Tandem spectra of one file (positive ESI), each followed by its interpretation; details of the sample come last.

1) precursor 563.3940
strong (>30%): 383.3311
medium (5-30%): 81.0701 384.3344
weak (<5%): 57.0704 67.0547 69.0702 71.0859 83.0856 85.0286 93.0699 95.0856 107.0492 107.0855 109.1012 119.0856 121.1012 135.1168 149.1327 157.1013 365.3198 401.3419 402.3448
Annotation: Tentative composition C33H55O7+. Elutes at 4.7 min.
Peaks:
  m/z 401.3419 C27H45O2+
  m/z 383.3311 C27H43O+
  m/z 95.0856 C7H11+
  m/z 81.0701 C6H9+

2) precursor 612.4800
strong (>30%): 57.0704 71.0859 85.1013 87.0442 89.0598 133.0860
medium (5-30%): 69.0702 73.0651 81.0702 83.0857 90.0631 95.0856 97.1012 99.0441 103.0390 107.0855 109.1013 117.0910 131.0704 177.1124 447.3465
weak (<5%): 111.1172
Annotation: By mass alone: 109.1013 C8H13+, 107.0855 C8H11+, 103.0390 C4H7O3+, 97.1012 C7H13+, 95.0856 C7H11+, 89.0598 C4H9O2+, 87.0442 C4H7O2+, 85.1013 C6H13+, 83.0857 C6H11+, 81.0702 C6H9+, 73.0651 C4H9O+, 71.0859 C5H11+, 69.0702 C5H9+, 57.0704 C4H9+. Ranked ion formulas (unconfirmed): C35H66NO7+ (score 0.20, explains 94%). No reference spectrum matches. Elutes at 4.9 min.

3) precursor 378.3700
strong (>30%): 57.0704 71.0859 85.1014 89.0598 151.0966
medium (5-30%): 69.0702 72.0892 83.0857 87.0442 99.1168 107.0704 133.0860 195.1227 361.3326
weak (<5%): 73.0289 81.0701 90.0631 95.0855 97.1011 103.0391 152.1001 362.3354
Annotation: By mass alone: 107.0704 C4H11O3+, 99.1168 C7H15+, 89.0598 C4H9O2+, 87.0442 C4H7O2+, 85.1014 C6H13+, 83.0857 C6H11+, 71.0859 C5H11+, 69.0702 C5H9+, 57.0704 C4H9+. Formula: undetermined. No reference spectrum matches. Elutes at 5.0 min.

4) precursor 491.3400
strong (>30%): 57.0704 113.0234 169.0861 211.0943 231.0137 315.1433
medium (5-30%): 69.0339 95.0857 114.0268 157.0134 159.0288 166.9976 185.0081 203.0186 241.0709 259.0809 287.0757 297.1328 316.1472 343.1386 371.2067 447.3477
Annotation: By mass alone: 113.0234 C5H5O3+, 95.0857 C7H11+, 69.0339 C4H5O+, 57.0704 C4H9+. Formula: undetermined. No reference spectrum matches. Elutes at 5.0 min.

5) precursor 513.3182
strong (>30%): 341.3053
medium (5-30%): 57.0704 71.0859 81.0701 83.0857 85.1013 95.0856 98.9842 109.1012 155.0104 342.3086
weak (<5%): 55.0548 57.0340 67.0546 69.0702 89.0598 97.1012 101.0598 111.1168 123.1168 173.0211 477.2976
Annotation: Likely the lipid LPG 18:0 (C24H49O9P, [M+H]+). Elutes at 5.0 min.
Peaks:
  m/z 477.2976 C24H46O7P+ (loss of 2 H2O)
  m/z 341.3053 C21H41O3+
  m/z 155.0104 C3H8O5P+
  m/z 109.1012 C8H13+
  m/z 101.0598 C5H9O2+
  m/z 98.9842 H4O4P+
  m/z 97.1012 C7H13+
  m/z 95.0856 C7H11+
  m/z 85.1013 C6H13+
  m/z 83.0857 C6H11+
  m/z 81.0701 C6H9+
  m/z 71.0859 C5H11+
  m/z 57.0704 C4H9+

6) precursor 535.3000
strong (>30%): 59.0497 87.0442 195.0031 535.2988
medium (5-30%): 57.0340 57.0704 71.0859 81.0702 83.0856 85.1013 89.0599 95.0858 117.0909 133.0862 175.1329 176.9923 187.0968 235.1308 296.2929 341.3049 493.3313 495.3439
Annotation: Tentatively the lipid LPG 18:0 (C24H49O9P, [M+Na]+). Another ion of the same compound would help confirm this. Elutes at 5.1 min.
Peaks:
  m/z 535.2988 precursor
  m/z 341.3049 C21H41O3+
  m/z 195.0031 C3H9NaO6P+
  m/z 187.0968 C9H15O4+
  m/z 176.9923 C3H7NaO5P+
  m/z 175.1329 C9H19O3+
  m/z 133.0862 C6H13O3+
  m/z 117.0909 C6H13O2+
  m/z 95.0858 C7H11+
  m/z 89.0599 C4H9O2+
  m/z 87.0442 C4H7O2+
  m/z 85.1013 C6H13+
  m/z 83.0856 C6H11+
  m/z 81.0702 C6H9+
  m/z 71.0859 C5H11+
  m/z 59.0497 C3H7O+
  m/z 57.0704 C4H9+
  m/z 57.0340 C3H5O+

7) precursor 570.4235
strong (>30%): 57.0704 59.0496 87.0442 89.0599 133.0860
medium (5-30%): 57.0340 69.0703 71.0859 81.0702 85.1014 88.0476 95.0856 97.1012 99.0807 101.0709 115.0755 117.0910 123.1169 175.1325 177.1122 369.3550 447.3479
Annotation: Tentative composition C28H60NO10+. Elutes at 5.1 min.
Peaks:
  m/z 177.1122 C8H17O4+
  m/z 175.1325 C9H19O3+
  m/z 133.0860 C6H13O3+
  m/z 123.1169 C9H15+
  m/z 117.0910 C6H13O2+
  m/z 115.0755 C6H11O2+
  m/z 99.0807 C6H11O+
  m/z 97.1012 C7H13+
  m/z 95.0856 C7H11+
  m/z 89.0599 C4H9O2+
  m/z 87.0442 C4H7O2+
  m/z 85.1014 C6H13+
  m/z 81.0702 C6H9+
  m/z 71.0859 C5H11+
  m/z 69.0703 C5H9+
  m/z 59.0496 C3H7O+
  m/z 57.0704 C4H9+
  m/z 57.0340 C3H5O+

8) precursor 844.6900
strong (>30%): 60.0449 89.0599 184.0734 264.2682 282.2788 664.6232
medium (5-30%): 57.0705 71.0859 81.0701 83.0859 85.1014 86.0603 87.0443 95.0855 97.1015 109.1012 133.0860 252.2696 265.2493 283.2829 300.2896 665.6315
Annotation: By mass alone: 109.1012 C8H13+, 97.1015 C7H13+, 95.0855 C7H11+, 89.0599 C4H9O2+, 87.0443 C4H7O2+, 86.0603 C4H8NO+, 85.1014 C6H13+, 83.0859 C6H11+, 81.0701 C6H9+, 71.0859 C5H11+, 60.0449 C2H6NO+, 57.0705 C4H9+. Formula: undetermined. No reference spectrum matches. Elutes at 5.1 min.

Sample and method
Sample origin: Homo sapiens
MS platform: Q Exactive
Study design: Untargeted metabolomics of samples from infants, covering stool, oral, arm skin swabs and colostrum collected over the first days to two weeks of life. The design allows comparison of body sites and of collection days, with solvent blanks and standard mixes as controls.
This injection: time: day 3; method: C18 reverse phase, positive ESI, Q Exactive; extract: ethanol-water (9:1); material: feces
